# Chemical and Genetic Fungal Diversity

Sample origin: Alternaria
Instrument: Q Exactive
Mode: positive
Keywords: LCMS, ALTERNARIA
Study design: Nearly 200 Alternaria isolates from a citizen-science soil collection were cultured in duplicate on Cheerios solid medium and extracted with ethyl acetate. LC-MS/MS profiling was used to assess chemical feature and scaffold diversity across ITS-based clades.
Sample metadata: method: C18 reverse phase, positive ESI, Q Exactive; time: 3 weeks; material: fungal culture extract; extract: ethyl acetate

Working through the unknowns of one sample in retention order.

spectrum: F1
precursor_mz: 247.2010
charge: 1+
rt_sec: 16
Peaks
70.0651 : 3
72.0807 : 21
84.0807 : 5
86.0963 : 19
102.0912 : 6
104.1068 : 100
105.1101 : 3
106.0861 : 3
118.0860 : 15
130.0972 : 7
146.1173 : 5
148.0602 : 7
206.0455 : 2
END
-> Best ion formula, uncertain: C12H27N2O3+. Confidence 0.70.
Annotated peaks: 72.0807: C4H10N+; 84.0807: C5H10N+; 86.0963: C5H12N+; 102.0912: C5H12NO+; 104.1068: C5H14NO+; 118.0860: C5H12NO2+; 146.1173: C7H16NO2+

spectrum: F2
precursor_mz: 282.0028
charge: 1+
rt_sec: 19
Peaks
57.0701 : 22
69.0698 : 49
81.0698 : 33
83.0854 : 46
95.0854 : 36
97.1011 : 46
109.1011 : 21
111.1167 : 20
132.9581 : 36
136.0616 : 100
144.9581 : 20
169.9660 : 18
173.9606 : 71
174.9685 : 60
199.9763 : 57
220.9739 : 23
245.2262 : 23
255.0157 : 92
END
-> Reads as iron adduct ion (FeC7H14O8+). Confidence 0.86.

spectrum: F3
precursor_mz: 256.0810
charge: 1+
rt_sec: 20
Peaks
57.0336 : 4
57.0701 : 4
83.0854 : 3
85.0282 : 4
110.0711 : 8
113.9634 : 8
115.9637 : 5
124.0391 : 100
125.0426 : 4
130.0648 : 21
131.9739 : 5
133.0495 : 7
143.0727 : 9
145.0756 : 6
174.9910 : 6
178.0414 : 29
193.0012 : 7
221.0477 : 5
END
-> Likely formula C11H13NO6 ([M+H]+, ion C11H14NO6+). This scan alone may not settle the call. Confidence 0.81.
Annotated peaks: 57.0336: C3H5O+; 124.0391: C6H6NO2+; 130.0648: C9H8N+; 133.0495: C5H9O4+
Chance of each structure for C11H13NO6 [M+H]+: ribosylnicotinic acid, O=C([O-])c1ccc[n+](C2OC(CO)C(O)C2O)c1 35%; O=C([O-])c1ccc[n+](C2OCC(O)C(O)C2O)c1 6%; O=C(OC1OC(CO)C(O)C1O)c1cccnc1 5%; not listed 54%

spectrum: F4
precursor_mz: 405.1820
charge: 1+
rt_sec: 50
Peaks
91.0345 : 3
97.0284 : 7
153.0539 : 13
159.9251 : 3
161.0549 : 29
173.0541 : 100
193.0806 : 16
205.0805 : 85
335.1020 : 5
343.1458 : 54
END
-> Fragments with one fitting formula: 153.0539 C8H9O3+, 97.0284 C5H5O2+. No formula scored well. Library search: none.

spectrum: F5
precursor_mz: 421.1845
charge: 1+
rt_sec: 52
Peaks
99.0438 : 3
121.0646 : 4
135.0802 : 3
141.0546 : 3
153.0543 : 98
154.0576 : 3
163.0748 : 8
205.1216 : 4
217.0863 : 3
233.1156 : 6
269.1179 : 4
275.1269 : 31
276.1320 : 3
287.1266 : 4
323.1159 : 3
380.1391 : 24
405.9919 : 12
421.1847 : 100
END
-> Likely formula C22H28O8 ([M+H]+, ion C22H29O8+). Confidence 0.83.
Annotated peaks: 121.0646: C8H9O+; 153.0543: C8H9O3+; 163.0748: C10H11O2+; 205.1216: C13H17O2+; 275.1269: C16H19O4+; 287.1266: C17H19O4+; 421.1847: precursor
Chance of each structure for C22H28O8 [M+H]+: Emerone A, Cc1oc(=O)c2c(c1C)OC1(C)C(O)C(=O)C3(O)C(C)(C)C(=O)CC3(O)C(C)C1C2 8%; Aspertetranone C, Cc1oc(=O)c2c(c1C)OC1(C)C(C2)C(C)C2(O)CC(=O)C(C)(C)C(=O)C2(O)C1O 8%; not listed 84%

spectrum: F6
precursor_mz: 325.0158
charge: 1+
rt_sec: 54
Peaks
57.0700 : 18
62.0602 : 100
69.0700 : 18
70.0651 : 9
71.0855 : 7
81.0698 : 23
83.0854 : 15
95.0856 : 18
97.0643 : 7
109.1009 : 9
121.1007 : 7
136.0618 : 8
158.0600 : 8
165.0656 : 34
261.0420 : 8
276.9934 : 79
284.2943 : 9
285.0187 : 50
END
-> Fragments with one fitting formula: 121.1007 C9H13+, 109.1009 C8H13+, 97.0643 C6H9O+, 95.0856 C7H11+, 83.0854 C6H11+, 81.0698 C6H9+, 71.0855 C5H11+, 70.0651 C4H8N+, 69.0700 C5H9+, 62.0602 C2H8NO+, 57.0700 C4H9+. No formula scored well. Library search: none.

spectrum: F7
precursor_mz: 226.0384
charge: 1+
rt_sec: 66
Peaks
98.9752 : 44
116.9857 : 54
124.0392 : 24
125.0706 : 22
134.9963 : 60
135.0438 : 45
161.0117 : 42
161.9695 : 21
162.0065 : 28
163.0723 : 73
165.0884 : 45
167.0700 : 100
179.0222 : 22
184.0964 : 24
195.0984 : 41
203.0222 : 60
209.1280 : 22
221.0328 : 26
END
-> Reads as calcium adduct ion (CaC8H12NO4+). Confidence 0.55.

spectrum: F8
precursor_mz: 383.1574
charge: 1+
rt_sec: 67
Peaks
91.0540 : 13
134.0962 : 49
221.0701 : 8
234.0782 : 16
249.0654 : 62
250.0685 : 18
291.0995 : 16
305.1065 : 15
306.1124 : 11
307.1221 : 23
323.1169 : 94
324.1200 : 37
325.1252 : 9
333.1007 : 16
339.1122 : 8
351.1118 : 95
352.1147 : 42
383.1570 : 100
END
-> Fragments with one fitting formula: 134.0962 C9H12N+, 91.0540 C7H7+. No formula scored well. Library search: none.
